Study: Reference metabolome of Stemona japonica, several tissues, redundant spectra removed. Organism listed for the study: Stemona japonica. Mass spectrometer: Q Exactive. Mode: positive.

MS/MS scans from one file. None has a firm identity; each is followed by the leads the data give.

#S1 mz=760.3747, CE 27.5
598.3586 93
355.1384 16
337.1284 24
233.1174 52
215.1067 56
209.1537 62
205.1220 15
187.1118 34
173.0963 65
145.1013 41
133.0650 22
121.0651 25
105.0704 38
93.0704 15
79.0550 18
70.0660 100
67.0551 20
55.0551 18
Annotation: Tentative composition C36H58NO16+. Estimated probability 0.63.

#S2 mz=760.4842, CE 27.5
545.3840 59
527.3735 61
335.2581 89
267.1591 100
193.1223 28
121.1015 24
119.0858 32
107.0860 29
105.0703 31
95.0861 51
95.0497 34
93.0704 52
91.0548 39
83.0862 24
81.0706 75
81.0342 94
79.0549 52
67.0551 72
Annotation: By mass alone: 95.0861 C7H11+, 93.0704 C7H9+, 91.0548 C7H7+. Often a marker: 91.0548 (benzyl or tropylium); isomers are possible. No formula scored well. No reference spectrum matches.

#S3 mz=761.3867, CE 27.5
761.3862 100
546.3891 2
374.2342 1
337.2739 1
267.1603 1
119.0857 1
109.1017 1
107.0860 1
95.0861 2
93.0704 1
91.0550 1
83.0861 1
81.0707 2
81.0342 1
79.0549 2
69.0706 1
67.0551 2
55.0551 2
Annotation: By mass alone: 119.0857 C9H11+, 95.0861 C7H11+, 93.0704 C7H9+. No formula scored well. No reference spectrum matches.
